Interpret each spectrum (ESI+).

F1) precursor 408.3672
101.0600	100	C5H9O2+
89.0600	58
159.0128	35
133.0859	32
173.0283	24
195.1221	19
57.0706	17	C4H9+
71.0860	15	C5H11+
59.0498	15	C3H7O+
160.0146	15
85.1017	13	C6H13+
80.0499	12
256.8793	11
174.0303	11
340.7980	11
302.8655	5
300.8696	5
254.8803	4
81.0190	4	CH5O4+
69.0704	4	C5H9+
260.8746	4
268.8925	4
Result: C22H50NO5+; most likely C22H46O5 as [M+NH4]+. No structure assigned. Confidence 0.87. Retention time: 30.1 min.
Structure candidates for C22H46O5 [M+NH4]+, most likely first: 0.45 2-[2-[2-(2-tetradecoxyethoxy)ethoxy]ethoxy]ethanol, CCCCCCCCCCCCCCOCCOCCOCCOCCO; 0.55 something else

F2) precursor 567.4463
89.0601	100	C4H9O2+
133.0858	36	C6H13O3+
71.0862	23	C5H11+
57.0706	22	C4H9+
368.3515	21
85.1015	19	C6H13+
353.1795	14
87.0443	9	C4H7O2+
73.0653	5	C4H9O+
123.1168	4	C9H15+
177.1121	3
69.0706	3
239.0887	3
99.0442	3
111.1171	2
Result: Tentatively CCCCCCCCCCCCCCOCCOCCOCCOCCOCCOCCOCCOCCO or a related isomer (C30H62O9, [M+H]+). Confidence 0.50. Retention time: 30.4 min.
Structure candidates for C30H62O9 [M+H]+, most likely first: 0.50 CCCCCCCCCCCCCCOCCOCCOCCOCCOCCOCCOCCOCCO; 0.50 something else

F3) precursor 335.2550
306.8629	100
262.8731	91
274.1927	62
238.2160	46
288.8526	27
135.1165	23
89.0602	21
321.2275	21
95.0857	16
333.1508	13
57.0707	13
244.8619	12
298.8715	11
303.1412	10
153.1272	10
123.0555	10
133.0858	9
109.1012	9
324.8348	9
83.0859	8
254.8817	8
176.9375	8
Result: Low-mass fragments fit 123.0555 C6H7N2O+, 109.1012 C8H13+, 95.0857 C7H11+, 89.0602 C4H9O2+, 83.0859 C6H11+. Retention time: 30.7 min.

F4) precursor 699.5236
89.0601	100	C4H9O2+
101.0600	41	C5H9O2+
133.0859	33	C6H13O3+
71.0861	32	C5H11+
87.0446	25	C4H7O2+
57.0705	24	C4H9+
85.1018	21	C6H13+
117.0909	10	C6H13O2+
556.5439	7
59.0498	7	C3H7O+
140.1220	6
104.1075	5
80.0186	5
427.1837	5
55.0169	5
Result: Tentatively CCCCCCCCCCCCCCOCCOCCOCCOCCOCCOCCOCCOCCOCCOCCOCCO or a related isomer (C36H74O12, [M+H]+). Likely class: Organooxygen compounds. Confidence 0.51. Retention time: 30.7 min.
Structure candidates for C36H74O12 [M+H]+, most likely first: 0.51 CCCCCCCCCCCCCCOCCOCCOCCOCCOCCOCCOCCOCCOCCOCCOCCO; 0.04 CCCCCCCCCCCCOCCCCOCCOCCOCCOCCOCCOCCOCCOCCOCCOCCO; 0.45 something else

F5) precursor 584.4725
89.0601	100	C4H9O2+
133.0861	53	C6H13O3+
101.0599	41	C5H9O2+
59.0498	28	C3H7O+
57.0706	25	C4H9+
71.0860	14	C5H11+
85.1019	13	C6H13+
99.0442	9	C5H7O2+
177.1115	8
483.4482	8
87.0443	7	C4H7O2+
97.1012	7	C7H13+
196.0793	6
266.9363	6
90.9769	6
254.0750	6
78.0729	5
Result: Tentatively CCCCCCCCCCCCCCOCCOCCOCCOCCOCCOCCOCCOCCO or a related isomer (C30H62O9, [M+NH4]+). Likely class: Organooxygen compounds. Confidence 0.52. Retention time: 30.9 min.
Structure candidates for C30H62O9 [M+NH4]+, most likely first: 0.35 CCCCCCCCCCCCCCOCCOCCOCCOCCOCCOCCOCCOCCO; 0.08 CCCCCCCCCCCCOCC(C)OCC(C)OCCOCCOCCOCCOCCOCCO; 0.57 something else

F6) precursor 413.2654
413.2662	100	C24H38NaO4+ precursor
301.1405	70
109.1012	25	C8H13+
95.0858	24	C7H11+
273.2214	24	C19H29O+
59.0497	24	C3H7O+
189.0153	21	C8H6NaO4+
161.0960	20	C11H13O+
69.0705	19	C5H9+
395.3299	19
171.0042	18
66.9100	18
121.1011	13	C9H13+
87.0442	12	C4H7O2+
135.1167	12	C10H15+
57.0704	12	C4H9+
347.1720	11
81.0703	11	C6H9+
83.0856	11	C6H11+
377.3188	11
119.0855	10	C9H11+
159.1166	10	C12H15+
Result: Tentative composition C24H38NaO4+. Confidence 0.86. Retention time: 31.3 min.
Structure candidates for C24H38O4 [M+Na]+, most likely first: 0.10 Diisooctyl phthalate, CC(C)CCCCCOC(=O)c1ccccc1C(=O)OCCCCCC(C)C; 0.07 Dioctyl Phthalate, CCCCCCCCOC(=O)c1ccccc1C(=O)OCCCCCCCC; 0.07 CCCCCCC(C)OC(=O)c1ccccc1C(=O)OC(C)CCCCCC; 0.76 something else

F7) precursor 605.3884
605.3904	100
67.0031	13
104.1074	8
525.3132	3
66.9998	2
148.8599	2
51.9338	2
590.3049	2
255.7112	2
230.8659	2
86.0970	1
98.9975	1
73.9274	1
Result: Low-mass fragments fit 104.1074 C5H14NO+, 86.0970 C5H12N+. Retention time: 31.5 min.

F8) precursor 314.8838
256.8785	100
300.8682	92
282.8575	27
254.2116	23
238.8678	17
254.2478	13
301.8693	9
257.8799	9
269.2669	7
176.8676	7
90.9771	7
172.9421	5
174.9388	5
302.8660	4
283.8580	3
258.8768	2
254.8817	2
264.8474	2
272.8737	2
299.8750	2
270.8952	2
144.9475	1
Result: Reads as inorganic or metal-containing ion. Confidence 0.80. Retention time: 31.6 min.

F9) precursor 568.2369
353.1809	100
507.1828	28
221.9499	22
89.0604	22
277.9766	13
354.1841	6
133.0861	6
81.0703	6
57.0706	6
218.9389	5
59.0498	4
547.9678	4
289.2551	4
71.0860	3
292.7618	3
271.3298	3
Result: Low-mass fragments fit 133.0861 C6H13O3+, 89.0604 C4H9O2+, 81.0703 C6H9+, 57.0706 C4H9+. Retention time: 31.9 min.

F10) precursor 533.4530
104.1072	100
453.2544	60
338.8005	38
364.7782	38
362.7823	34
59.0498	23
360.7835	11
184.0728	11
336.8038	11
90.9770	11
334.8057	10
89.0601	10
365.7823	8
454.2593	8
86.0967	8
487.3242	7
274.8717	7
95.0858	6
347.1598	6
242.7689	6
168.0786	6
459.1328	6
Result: Low-mass fragments fit 104.1072 C5H14NO+, 95.0858 C7H11+, 89.0601 C4H9O2+, 86.0967 C5H12N+, 59.0498 C3H7O+. Retention time: 32.2 min.

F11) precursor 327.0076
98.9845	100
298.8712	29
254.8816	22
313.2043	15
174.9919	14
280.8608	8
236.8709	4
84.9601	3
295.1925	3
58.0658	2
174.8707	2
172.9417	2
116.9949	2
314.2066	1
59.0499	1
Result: Tentative composition C9H19Cl3O4P+. Confidence 0.66. Retention time: 32.5 min.
Structure candidates for C9H18Cl3O4P [M+H]+, most likely first: 0.22 Tris(1-chloro-2-propyl)phosphate, CC(CCl)OP(=O)(OC(C)CCl)OC(C)CCl; 0.78 something else

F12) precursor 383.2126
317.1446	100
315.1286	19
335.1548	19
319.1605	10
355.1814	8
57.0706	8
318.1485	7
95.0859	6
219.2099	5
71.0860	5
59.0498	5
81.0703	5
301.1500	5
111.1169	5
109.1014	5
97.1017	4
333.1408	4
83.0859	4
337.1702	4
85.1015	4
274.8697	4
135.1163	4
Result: Low-mass fragments fit 95.0859 C7H11+, 71.0860 C5H11+, 59.0498 C3H7O+, 57.0706 C4H9+. Retention time: 32.5 min.

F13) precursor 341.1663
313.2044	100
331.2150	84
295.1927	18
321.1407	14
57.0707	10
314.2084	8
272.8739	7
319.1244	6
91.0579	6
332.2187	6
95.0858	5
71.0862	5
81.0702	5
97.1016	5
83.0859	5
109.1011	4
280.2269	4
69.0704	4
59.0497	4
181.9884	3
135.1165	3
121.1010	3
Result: Low-mass fragments fit 95.0858 C7H11+, 71.0862 C5H11+. Retention time: 32.7 min.

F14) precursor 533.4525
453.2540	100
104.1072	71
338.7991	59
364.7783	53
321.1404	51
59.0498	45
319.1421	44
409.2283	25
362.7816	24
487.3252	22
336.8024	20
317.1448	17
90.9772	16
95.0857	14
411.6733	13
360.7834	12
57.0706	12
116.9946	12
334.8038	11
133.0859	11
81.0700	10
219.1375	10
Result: Low-mass fragments fit 133.0859 C6H13O3+, 104.1072 C5H14NO+, 95.0857 C7H11+, 81.0700 C6H9+, 59.0498 C3H7O+. Retention time: 32.8 min.

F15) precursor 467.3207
101.0599	100	C5H9O2+
347.2247	36
59.0498	16	C3H7O+
89.0602	16	C4H9O2+
90.9770	6
133.0857	6	C6H13O3+
264.9953	4
453.1480	3
347.1850	3
71.0862	3
57.0706	3
333.2498	3
104.1070	3
83.0861	3
69.0704	3
327.2883	3
313.2049	3
348.2281	3
95.0859	2
427.1700	2
81.0704	2
97.1015	2
Result: Tentative composition C23H47O9+. Confidence 0.51. Retention time: 32.8 min.

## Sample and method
Organism: Bathymodiolus brooksi
Acquired on: Q Exactive
Preparation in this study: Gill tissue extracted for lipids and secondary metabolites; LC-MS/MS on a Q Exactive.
Material: gill tissue
Project: Bathymodiolus comp
